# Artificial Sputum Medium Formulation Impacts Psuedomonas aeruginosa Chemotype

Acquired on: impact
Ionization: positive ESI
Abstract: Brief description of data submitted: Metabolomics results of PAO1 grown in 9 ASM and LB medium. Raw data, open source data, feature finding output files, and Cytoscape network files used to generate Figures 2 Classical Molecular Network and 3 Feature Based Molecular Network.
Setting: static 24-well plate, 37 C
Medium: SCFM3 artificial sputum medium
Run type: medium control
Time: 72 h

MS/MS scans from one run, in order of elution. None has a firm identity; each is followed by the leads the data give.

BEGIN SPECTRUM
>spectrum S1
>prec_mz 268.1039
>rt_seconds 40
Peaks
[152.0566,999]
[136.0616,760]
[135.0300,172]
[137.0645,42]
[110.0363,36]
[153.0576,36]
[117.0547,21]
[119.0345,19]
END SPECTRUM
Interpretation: [M+H]+ of C10H13N5O4; probably Adenosine, Nc1ncnc2c1ncn2C1OC(CO)C(O)C1O or a near isomer. Confidence 0.83.
Assigned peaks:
- 135.0300: C5H3N4O+
- 136.0616: C5H6N5+
- 152.0566: C5H6N5O+
Structure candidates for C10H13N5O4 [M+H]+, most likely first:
- Adenosine, Nc1ncnc2c1ncn2C1OC(CO)C(O)C1O (41%)
- none of these (59%)

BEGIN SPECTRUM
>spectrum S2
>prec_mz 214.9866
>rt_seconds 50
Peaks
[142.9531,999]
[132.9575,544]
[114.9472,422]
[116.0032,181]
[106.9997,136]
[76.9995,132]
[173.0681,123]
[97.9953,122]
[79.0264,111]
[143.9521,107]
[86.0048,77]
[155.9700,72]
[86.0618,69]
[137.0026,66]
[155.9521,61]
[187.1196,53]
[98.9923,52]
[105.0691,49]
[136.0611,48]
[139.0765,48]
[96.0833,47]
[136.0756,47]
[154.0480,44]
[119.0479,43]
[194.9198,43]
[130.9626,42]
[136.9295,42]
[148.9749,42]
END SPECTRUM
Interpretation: Reads as inorganic or metal-containing ion. A better scan would help confirm this. Confidence 0.78.

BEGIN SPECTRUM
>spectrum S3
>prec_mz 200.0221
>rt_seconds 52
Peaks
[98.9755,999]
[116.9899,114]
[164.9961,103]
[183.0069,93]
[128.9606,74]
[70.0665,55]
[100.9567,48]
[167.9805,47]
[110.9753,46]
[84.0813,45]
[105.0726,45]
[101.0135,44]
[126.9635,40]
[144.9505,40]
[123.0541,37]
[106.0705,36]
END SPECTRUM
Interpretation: Reads as inorganic or metal-containing ion. Confidence 0.80.

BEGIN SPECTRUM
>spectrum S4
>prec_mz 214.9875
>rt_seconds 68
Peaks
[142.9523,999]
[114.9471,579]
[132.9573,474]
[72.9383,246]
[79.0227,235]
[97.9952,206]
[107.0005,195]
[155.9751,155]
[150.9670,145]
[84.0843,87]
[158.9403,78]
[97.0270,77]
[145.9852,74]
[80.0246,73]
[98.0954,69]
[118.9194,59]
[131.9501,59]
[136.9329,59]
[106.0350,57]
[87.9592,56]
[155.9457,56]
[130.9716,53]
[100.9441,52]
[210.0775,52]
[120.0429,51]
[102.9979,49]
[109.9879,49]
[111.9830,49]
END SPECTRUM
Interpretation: Reads as inorganic or metal-containing ion. Confidence 0.80.

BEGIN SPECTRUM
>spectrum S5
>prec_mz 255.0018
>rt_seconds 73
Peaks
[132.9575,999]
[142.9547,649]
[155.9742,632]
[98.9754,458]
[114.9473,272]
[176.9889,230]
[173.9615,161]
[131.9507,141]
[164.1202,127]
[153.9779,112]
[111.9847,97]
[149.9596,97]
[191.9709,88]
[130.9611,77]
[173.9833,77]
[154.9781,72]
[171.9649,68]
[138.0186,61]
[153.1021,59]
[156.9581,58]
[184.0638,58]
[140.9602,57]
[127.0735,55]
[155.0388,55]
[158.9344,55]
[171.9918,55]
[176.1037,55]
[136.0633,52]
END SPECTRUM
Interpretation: Reads as inorganic or metal-containing ion. Confidence 0.80.

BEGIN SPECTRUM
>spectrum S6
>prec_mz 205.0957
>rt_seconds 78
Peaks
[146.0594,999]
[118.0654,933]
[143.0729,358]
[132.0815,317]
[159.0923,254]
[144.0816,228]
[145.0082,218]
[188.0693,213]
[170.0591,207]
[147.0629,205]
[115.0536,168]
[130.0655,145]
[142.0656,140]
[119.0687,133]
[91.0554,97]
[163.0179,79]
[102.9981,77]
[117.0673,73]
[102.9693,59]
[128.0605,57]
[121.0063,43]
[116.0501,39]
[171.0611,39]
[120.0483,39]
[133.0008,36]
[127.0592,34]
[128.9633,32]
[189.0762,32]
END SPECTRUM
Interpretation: Tentatively Tryptophan, NC(Cc1c[nH]c2ccccc12)C(=O)O (C11H12N2O2, [M+H]+). Class: Indoles and derivatives. Confidence 0.70.
Assigned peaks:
- 115.0536: C9H7+ loss of C2H6N2O2
- 118.0654: C8H8N+ loss of C3H5NO2
- 130.0655: C9H8N+ loss of C2H5NO2
- 132.0815: C9H10N+ loss of C2H3NO2
- 142.0656: C10H8N+ loss of CH5NO2
- 143.0729: C10H9N+•
- 146.0594: C9H8NO+ loss of C2H5NO
- 159.0923: C10H11N2+ loss of CH2O2
- 170.0591: C11H8NO+ loss of H2O + NH3
- 188.0693: C11H10NO2+ loss of NH3
Structure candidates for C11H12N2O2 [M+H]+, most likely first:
- Tryptophan, NC(Cc1c[nH]c2ccccc12)C(=O)O (70%)
- none of these (30%)

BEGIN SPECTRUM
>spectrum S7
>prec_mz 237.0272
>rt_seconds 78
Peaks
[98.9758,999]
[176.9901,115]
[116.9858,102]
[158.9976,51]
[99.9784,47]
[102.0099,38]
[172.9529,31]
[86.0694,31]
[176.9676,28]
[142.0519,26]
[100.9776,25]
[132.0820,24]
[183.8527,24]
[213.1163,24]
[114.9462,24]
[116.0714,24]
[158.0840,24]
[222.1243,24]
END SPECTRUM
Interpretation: Reads as inorganic or metal-containing ion. Confidence 0.80.

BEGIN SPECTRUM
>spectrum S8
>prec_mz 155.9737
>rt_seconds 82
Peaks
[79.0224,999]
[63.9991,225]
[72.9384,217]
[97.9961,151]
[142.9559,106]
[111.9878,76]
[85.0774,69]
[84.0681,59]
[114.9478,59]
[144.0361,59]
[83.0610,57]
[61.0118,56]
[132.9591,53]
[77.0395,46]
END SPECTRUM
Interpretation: Reads as inorganic or metal-containing ion. A better scan would help confirm this. Confidence 0.72.
